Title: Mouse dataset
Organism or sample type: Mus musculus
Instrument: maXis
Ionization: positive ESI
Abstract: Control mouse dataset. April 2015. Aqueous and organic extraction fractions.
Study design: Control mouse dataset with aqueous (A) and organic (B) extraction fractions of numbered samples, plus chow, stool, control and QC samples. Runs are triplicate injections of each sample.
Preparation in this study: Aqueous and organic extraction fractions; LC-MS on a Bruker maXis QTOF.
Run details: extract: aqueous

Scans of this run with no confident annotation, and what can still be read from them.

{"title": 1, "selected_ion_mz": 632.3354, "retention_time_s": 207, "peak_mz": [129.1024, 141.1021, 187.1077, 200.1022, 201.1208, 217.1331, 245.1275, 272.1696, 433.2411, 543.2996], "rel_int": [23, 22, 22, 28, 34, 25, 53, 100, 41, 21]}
Small ions: 141.1021 C7H13N2O+.

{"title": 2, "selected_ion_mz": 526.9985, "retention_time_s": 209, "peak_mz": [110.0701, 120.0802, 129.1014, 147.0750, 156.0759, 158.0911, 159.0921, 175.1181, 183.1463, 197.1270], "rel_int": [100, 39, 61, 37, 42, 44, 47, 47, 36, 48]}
Small ions: 147.0750 C5H11N2O3+, 120.0802 C8H10N+. Commonly read as 120.0802 (phenylalanine immonium), though other structures fit.

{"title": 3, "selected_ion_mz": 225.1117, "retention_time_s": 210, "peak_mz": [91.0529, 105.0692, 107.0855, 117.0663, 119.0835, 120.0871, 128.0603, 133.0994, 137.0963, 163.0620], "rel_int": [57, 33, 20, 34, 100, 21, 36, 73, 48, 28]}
Ion formula C12H17O4+; adduct and structure open. Much of the strong signal is not assigned to this ion.

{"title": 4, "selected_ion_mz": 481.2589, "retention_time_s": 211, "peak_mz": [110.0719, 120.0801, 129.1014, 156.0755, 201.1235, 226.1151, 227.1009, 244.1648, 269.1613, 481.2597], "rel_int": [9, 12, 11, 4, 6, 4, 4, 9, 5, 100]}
Small ions: 120.0801 C8H10N+. Commonly read as 120.0801 (phenylalanine immonium), though other structures fit.

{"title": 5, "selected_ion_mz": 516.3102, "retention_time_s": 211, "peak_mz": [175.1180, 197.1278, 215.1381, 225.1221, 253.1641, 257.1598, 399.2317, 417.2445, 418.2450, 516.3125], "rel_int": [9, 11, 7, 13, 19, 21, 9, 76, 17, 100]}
Likely formula C22H41N7O7 ([M+H]+, ion C22H42N7O7+). A better scan would help confirm this.
Fragment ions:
  175.1180 C6H15N4O2+
  197.1278 C10H17N2O2+
  215.1381 C10H19N2O3+
  225.1221 C11H17N2O3+
  257.1598 C11H21N4O3+
  399.2317 C17H31N6O5+
  417.2445 C17H33N6O6+
  516.3125 precursor

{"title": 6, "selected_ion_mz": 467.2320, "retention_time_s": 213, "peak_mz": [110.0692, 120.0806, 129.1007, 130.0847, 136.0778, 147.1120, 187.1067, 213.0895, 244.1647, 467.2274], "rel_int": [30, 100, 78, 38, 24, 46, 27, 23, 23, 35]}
Small ions: 120.0806 C8H10N+. Commonly read as 120.0806 (phenylalanine immonium), though other structures fit.

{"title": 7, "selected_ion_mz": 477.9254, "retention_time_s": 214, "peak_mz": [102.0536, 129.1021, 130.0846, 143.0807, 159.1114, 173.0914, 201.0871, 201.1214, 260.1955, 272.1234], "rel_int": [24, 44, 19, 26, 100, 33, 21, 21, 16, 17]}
Small ions: 102.0536 C4H8NO2+.

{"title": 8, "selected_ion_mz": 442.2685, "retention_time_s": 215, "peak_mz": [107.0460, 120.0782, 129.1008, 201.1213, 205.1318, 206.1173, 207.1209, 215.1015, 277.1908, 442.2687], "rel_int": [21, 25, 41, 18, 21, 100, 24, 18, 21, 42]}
Best ion formula, uncertain: C25H36N3O4+. A better scan would help confirm this.
Fragment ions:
  107.0460 C5H5N3+•
  201.1213 C9H17N2O3+
  205.1318 C12H17N2O+
  206.1173 C12H16NO2+
  215.1015 C9H15N2O4+
  277.1908 C16H25N2O2+
  442.2687 precursor

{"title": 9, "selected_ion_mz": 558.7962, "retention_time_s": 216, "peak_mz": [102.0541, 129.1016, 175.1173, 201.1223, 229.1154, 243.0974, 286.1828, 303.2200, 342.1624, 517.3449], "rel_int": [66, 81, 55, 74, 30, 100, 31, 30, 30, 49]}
Small ions: 102.0541 C4H8NO2+.

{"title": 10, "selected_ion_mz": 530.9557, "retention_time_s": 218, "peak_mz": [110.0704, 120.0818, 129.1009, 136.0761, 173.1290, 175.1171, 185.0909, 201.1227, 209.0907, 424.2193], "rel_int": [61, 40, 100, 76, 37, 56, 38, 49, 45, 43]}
Small ions: 136.0761 C8H10NO+. Commonly read as 136.0761 (tyrosine immonium), though other structures fit.

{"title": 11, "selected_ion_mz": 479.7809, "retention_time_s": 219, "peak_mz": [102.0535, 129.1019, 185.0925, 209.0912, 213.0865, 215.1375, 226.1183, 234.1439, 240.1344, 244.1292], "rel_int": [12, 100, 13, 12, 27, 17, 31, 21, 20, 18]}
Small ions: 102.0535 C4H8NO2+.

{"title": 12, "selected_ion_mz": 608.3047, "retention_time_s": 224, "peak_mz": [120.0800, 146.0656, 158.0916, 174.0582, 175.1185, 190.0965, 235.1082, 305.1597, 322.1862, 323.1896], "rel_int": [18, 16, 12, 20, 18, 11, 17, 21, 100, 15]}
Likely formula C27H41N7O9 ([M+H]+, ion C27H42N7O9+). A better scan would help confirm this.
Fragment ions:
  120.0800 C8H10N+
  158.0916 C6H12N3O2+
  175.1185 C6H15N4O2+
  190.0965 C10H12N3O+
  235.1082 C12H15N2O3+

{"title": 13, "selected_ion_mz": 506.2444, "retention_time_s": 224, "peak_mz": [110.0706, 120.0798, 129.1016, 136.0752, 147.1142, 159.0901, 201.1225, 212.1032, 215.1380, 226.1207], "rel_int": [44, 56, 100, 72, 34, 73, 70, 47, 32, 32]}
Small ions: 120.0798 C8H10N+. Commonly read as 120.0798 (phenylalanine immonium), though other structures fit.

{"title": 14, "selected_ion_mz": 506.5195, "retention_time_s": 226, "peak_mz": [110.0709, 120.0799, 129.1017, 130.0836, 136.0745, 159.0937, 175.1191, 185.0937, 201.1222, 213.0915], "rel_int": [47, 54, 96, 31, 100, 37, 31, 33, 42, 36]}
Small ions: 120.0799 C8H10N+. Commonly read as 120.0799 (phenylalanine immonium), though other structures fit.

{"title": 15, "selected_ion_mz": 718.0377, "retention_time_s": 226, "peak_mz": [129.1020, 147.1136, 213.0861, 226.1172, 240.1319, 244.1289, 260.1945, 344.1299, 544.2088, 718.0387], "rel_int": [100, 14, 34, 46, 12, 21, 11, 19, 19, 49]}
Unknown.

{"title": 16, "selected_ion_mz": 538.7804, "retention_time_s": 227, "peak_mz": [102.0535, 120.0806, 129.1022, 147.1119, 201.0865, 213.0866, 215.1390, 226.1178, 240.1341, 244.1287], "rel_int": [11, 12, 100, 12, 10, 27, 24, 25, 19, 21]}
Small ions: 120.0806 C8H10N+, 102.0535 C4H8NO2+.

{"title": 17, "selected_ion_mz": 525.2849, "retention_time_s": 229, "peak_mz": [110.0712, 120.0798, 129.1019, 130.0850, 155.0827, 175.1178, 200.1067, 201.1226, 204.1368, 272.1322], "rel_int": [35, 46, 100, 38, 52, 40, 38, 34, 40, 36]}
Small ions: 120.0798 C8H10N+. Commonly read as 120.0798 (phenylalanine immonium), though other structures fit.

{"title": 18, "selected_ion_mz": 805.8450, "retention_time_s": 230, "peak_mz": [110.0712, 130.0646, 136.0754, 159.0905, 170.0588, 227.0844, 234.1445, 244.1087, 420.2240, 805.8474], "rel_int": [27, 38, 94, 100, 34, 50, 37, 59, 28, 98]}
Small ions: 159.0905 C10H11N2+, 130.0646 C9H8N+. Commonly read as 159.0905 (tryptophan immonium), 130.0646 (indole methylene), though other structures fit.

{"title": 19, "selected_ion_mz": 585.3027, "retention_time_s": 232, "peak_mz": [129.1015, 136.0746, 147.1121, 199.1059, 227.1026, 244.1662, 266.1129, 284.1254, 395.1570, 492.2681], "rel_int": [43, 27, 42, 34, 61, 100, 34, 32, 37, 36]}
Unknown.

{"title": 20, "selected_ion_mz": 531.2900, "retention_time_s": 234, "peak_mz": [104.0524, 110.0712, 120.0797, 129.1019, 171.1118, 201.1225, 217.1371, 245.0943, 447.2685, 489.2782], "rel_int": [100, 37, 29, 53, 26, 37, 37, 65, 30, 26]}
Neutral losses: C2H2O to 489.2782. Small ions: 120.0797 C8H10N+. Commonly read as 120.0797 (phenylalanine immonium), though other structures fit.

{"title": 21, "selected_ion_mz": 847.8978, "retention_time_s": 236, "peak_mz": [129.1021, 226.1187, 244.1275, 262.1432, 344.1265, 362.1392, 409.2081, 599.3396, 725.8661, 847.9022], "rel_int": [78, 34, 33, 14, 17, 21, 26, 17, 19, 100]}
Not annotated.

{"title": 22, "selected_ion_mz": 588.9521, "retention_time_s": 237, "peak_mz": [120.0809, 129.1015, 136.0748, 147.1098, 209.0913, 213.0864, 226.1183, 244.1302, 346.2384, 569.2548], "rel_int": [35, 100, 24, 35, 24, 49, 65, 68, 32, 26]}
Small ions: 120.0809 C8H10N+. Commonly read as 120.0809 (phenylalanine immonium), though other structures fit.

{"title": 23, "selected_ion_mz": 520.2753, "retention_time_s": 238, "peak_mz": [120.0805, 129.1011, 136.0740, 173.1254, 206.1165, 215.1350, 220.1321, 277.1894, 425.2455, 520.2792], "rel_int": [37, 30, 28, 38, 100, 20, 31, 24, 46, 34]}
Small ions: 120.0805 C8H10N+. Commonly read as 120.0805 (phenylalanine immonium), though other structures fit.

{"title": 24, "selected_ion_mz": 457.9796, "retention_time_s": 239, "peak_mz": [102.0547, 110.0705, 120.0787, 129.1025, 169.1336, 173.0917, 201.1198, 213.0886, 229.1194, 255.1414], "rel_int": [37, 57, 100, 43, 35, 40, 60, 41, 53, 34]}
Small ions: 169.1336 C9H17N2O+, 102.0547 C4H8NO2+.

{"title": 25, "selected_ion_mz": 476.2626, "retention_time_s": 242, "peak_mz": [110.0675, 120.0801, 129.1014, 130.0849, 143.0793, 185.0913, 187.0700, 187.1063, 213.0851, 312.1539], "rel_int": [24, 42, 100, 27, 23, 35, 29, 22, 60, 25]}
Small ions: 120.0801 C8H10N+. Commonly read as 120.0801 (phenylalanine immonium), though other structures fit.

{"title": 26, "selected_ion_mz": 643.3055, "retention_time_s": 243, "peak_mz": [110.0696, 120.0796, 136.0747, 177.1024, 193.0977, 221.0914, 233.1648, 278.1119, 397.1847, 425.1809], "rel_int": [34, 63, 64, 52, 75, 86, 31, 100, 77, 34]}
Likely formula C31H42N6O9 ([M+H]+, ion C31H43N6O9+).
Fragment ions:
  110.0696 C5H8N3+
  120.0796 C8H10N+
  136.0747 C8H10NO+
  177.1024 C10H13N2O+
  221.0914 C11H13N2O3+
  233.1648 C14H21N2O+
  278.1119 C13H16N3O4+

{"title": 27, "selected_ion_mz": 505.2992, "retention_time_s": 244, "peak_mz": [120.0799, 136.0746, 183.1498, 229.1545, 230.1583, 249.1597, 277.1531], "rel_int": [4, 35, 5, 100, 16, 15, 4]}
[M+H]+ of C26H40N4O6; a weak lead is CCC(C)C(NC(=O)C1CCCN1C(=O)C(NC(=O)C(N)Cc1ccc(O)cc1)C(C)CC)C(=O)O or something close to it.
Structure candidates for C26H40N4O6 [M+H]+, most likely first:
  CCC(C)C(NC(=O)C1CCCN1C(=O)C(NC(=O)C(N)Cc1ccc(O)cc1)C(C)CC)C(=O)O (0.38)
  CCC(C)C(NC(=O)C1CCCN1C(=O)C(CC(C)C)NC(=O)C(N)Cc1ccc(O)cc1)C(=O)O (in silico) (0.03)
  CCC(C)C(NC(=O)C(N)Cc1ccc(O)cc1)C(=O)N1CCCC1C(=O)NC(CC(C)C)C(=O)O (in silico) (0.03)
  none of these (0.56)
Fragment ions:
  120.0799 C8H10N+
  136.0746 C8H10NO+
  229.1545 C11H21N2O3+
  249.1597 C14H21N2O2+
  277.1531 C15H21N2O3+

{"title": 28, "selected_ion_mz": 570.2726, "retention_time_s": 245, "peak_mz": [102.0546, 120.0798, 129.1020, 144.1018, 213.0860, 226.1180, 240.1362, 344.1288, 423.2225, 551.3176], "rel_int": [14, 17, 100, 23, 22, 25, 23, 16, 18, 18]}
Small ions: 144.1018 C7H14NO2+, 120.0798 C8H10N+, 102.0546 C4H8NO2+. Commonly read as 120.0798 (phenylalanine immonium), though other structures fit.

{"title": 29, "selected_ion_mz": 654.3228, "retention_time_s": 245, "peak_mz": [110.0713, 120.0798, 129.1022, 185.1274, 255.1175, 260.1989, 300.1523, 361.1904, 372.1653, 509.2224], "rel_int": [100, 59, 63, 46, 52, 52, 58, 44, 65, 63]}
Small ions: 120.0798 C8H10N+. Commonly read as 120.0798 (phenylalanine immonium), though other structures fit.

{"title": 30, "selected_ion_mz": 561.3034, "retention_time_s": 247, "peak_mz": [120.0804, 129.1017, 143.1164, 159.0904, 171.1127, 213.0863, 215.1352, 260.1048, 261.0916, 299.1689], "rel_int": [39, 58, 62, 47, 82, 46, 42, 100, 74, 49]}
Small ions: 159.0904 C10H11N2+, 120.0804 C8H10N+. Commonly read as 159.0904 (tryptophan immonium), 120.0804 (phenylalanine immonium), though other structures fit.

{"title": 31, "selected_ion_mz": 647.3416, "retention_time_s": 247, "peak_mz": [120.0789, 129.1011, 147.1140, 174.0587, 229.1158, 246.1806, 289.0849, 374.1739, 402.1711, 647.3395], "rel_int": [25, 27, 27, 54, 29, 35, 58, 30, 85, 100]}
No confident match or formula.

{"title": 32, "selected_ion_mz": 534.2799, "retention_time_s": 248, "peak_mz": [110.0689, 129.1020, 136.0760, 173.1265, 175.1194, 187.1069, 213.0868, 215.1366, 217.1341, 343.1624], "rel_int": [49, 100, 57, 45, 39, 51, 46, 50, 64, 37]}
Small ions: 136.0760 C8H10NO+. Commonly read as 136.0760 (tyrosine immonium), though other structures fit.

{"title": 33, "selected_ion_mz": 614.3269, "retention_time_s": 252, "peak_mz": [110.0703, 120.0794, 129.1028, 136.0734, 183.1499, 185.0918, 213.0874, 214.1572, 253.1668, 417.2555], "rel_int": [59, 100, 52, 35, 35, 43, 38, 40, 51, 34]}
Unknown.

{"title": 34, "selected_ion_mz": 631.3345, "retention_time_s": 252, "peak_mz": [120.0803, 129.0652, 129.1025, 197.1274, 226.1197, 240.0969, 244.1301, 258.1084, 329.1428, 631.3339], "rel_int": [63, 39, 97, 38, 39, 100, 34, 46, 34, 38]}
Small ions: 120.0803 C8H10N+. Commonly read as 120.0803 (phenylalanine immonium), though other structures fit.
